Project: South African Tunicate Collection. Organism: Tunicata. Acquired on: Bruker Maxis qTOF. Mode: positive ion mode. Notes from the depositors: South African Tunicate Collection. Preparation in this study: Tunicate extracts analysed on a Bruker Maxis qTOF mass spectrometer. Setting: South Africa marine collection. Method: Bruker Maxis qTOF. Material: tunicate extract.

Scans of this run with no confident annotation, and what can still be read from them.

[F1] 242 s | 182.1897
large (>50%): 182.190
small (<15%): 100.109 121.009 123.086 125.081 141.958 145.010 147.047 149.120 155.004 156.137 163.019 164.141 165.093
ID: Tentative composition C12H24N+.

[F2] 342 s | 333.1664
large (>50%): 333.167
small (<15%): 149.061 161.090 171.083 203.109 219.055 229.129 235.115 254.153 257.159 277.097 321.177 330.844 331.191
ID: Tentative composition C17H26NaO5+. This scan alone may not settle the call.

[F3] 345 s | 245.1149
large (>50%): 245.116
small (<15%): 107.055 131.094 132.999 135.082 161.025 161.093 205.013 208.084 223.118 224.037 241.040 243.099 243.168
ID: Ion formula C13H18NaO3+; adduct and structure open. This ion alone may not settle the call.

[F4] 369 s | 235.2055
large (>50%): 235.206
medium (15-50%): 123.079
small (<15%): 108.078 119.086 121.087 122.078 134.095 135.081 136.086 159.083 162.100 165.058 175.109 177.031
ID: Tentative composition C16H27O+. This scan alone may not settle the call.

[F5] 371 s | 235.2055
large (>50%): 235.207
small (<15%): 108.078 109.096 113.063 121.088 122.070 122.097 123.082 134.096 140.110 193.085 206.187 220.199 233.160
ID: Tentative composition C16H27O+. This scan alone may not settle the call.

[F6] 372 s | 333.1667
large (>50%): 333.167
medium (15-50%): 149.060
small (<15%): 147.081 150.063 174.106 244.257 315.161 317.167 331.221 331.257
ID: Tentative composition C17H26NaO5+. This scan alone may not settle the call.

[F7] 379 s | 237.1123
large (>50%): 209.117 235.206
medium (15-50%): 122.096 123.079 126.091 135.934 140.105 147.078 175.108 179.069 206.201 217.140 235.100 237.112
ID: Tentative composition C13H17O4+. Some main peaks are unassigned, so the spectrum may be mixed.

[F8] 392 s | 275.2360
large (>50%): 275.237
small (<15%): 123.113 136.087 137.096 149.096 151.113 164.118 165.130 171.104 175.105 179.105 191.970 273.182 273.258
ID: Tentative composition C19H31O+. This scan alone may not settle the call.

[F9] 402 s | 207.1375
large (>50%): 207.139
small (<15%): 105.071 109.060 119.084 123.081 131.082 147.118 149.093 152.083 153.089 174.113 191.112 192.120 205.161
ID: Tentative composition C13H19O2+.

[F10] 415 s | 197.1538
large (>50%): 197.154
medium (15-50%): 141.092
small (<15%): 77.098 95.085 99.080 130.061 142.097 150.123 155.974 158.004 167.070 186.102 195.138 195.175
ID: Ion C12H21O2+, likely [M+H]+ of C12H20O2; structure open. (p = 0.74).
Fragment ions: 95.085 = C7H11+ | 99.080 = C6H11O+ | 141.092 = C8H13O2+ | 197.154 = precursor

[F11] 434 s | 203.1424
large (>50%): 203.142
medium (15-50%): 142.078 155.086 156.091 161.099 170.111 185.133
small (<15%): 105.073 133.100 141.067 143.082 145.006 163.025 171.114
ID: Ion formula C14H19O+; adduct and structure open. This scan alone may not settle the call.

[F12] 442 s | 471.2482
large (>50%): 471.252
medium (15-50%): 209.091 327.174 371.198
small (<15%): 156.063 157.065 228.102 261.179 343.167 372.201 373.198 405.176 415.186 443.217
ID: Tentative composition C22H41NaO7P+. This ion alone may not settle the call.

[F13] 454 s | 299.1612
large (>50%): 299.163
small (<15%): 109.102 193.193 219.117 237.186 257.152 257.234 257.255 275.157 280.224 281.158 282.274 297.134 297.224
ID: Precursor loses C2H2O to 257.152. Small ions: 109.102 C8H13+. No formula scored well. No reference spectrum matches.

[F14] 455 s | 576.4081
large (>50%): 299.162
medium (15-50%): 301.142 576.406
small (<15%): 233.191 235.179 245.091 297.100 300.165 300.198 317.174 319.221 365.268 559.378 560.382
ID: No formula scored well. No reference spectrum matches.

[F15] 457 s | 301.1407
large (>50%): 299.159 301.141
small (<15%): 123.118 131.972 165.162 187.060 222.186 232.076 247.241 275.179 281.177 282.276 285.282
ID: Tentative composition C16H22NaO4+. This scan alone may not settle the call.

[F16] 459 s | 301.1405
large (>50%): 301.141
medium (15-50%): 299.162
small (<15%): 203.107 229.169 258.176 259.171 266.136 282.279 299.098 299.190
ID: Tentative composition C16H22NaO4+. This scan alone may not settle the call.

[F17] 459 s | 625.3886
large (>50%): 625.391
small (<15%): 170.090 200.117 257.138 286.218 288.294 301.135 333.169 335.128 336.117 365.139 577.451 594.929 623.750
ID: Tentative composition C32H58NaO10+. This ion alone may not settle the call.

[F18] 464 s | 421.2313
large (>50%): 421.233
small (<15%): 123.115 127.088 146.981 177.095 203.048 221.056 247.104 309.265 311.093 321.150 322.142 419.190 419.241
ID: Ion formula C18H39NaO7P+; adduct and structure open.

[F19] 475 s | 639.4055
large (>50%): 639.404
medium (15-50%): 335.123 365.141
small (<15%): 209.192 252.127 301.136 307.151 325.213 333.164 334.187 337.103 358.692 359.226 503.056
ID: Tentative composition C33H60NaO10+. This ion alone may not settle the call.

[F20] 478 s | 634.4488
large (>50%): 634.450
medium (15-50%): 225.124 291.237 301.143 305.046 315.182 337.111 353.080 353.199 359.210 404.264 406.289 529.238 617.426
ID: Tentative composition C33H64NO10+. This scan alone may not settle the call.

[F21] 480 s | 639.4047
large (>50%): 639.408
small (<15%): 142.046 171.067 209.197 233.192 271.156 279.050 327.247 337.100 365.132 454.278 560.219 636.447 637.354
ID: Tentative composition C33H60NaO10+. This ion alone may not settle the call.

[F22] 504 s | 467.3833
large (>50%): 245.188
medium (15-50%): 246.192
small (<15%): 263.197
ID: Tentative composition C30H52NaO2+. (p = 0.85).
Fragment ions: 245.188 = C15H26NaO+ | 263.197 = C15H28NaO2+

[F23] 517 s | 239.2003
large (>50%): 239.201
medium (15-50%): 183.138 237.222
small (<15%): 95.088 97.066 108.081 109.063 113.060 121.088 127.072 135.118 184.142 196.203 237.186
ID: Ion formula C15H27O2+; adduct and structure open.

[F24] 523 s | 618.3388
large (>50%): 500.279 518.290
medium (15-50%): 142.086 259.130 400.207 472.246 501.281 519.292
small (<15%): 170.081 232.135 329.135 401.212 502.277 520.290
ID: Formula candidates: C30H53NO10P+ (score 0.33, explains 94%). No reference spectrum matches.

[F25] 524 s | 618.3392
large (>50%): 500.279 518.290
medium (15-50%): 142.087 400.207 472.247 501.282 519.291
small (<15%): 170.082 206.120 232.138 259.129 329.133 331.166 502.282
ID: Formula candidates: C30H53NO10P+ (score 0.28, explains 96%). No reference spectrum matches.

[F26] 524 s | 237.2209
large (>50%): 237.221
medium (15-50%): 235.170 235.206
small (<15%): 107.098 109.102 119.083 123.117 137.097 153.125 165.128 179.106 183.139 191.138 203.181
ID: Ion C16H29O+, likely [M+H]+ of C16H28O; structure open.

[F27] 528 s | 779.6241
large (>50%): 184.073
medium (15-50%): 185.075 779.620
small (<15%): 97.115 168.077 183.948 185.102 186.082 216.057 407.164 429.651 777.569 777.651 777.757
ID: Tentative composition C42H88N2O8P+. This scan alone may not settle the call. (p = 0.75).
Fragment ions: 184.073 = C5H15NO4P+ | 779.620 = precursor

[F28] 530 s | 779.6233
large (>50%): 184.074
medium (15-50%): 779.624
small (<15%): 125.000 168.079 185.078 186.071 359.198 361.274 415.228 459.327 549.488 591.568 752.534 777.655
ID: Tentative composition C42H88N2O8P+. This scan alone may not settle the call. (p = 0.58).
Fragment ions: 125.000 = C2H6O4P+ | 168.079 = C5H15NO3P+ | 184.074 = C5H15NO4P+ | 361.274 = C23H37O3+ | 779.624 = precursor

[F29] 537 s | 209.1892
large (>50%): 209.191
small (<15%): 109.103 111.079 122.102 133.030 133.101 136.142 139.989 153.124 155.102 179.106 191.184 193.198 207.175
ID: Tentative composition C14H25O+.
